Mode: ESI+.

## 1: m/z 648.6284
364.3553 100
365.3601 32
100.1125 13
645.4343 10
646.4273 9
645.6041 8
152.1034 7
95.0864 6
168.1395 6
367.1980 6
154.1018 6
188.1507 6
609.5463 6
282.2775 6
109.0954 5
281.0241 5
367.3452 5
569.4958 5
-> Ion formula probably C42H82NO3+. Confidence 0.76. RT 11.6 min.
Annotated peaks: m/z 95.0864 C7H11+ | m/z 100.1125 C6H14N+ | m/z 168.1395 C10H18NO+ | m/z 282.2775 C18H36NO+ | m/z 364.3553 C24H46NO+

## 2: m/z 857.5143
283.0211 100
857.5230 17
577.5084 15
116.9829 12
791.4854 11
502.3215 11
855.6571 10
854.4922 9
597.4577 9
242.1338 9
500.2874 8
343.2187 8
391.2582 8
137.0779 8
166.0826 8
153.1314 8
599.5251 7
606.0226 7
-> Likely the lipid PI 34:2 (C43H79O13P, [M+Na]+). Confidence 0.74. RT 11.9 min.
Annotated peaks: m/z 116.9829 C3HO5+ | m/z 857.5230 C43H79NaO13P+ precursor

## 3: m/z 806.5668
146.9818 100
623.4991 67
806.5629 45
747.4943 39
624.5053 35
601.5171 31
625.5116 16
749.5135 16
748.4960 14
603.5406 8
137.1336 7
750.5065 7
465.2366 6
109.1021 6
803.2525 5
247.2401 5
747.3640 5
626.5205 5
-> Ion formula probably C44H82NNaO8P+. Likely class: Glycerophospholipids. Confidence 0.74. RT 11.9 min.
Annotated peaks: m/z 109.1021 C8H13+ | m/z 137.1336 C10H17+ | m/z 146.9818 C2H5NaO4P+ | m/z 465.2366 C23H39NaO6P+ | m/z 624.5053 C35H72NNaO4P+ | m/z 626.5205 C35H74NNaO4P+ | m/z 747.4943 C41H73NaO8P+ | m/z 749.5135 C41H75NaO8P+ | m/z 750.5065 C40H74NNaO8P+ | m/z 806.5629 C44H82NNaO8P+ precursor

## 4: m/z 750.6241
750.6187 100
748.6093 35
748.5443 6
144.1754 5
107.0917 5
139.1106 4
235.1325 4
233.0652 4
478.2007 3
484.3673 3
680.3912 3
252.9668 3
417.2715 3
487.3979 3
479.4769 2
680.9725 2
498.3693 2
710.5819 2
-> Ion formula probably C45H84NO7+. RT 12.1 min.

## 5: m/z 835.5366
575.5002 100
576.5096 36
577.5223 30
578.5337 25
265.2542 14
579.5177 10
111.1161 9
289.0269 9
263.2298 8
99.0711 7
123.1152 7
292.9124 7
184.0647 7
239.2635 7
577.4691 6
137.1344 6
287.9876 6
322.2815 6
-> Ion C43H80O13P+, likely [M+H]+ of C43H79O13P; structure open. Confidence 0.71. RT 12.3 min.
Annotated peaks: m/z 111.1161 C8H15+ | m/z 265.2542 C18H33O+ | m/z 575.5002 C37H67O4+ | m/z 577.5223 C37H69O4+ | m/z 579.5177 C40H67O2+

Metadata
Mass spectrometer: maXis
Sample: run type: blank; method: reverse phase C18, ESI positive, maXis Q-TOF
Project: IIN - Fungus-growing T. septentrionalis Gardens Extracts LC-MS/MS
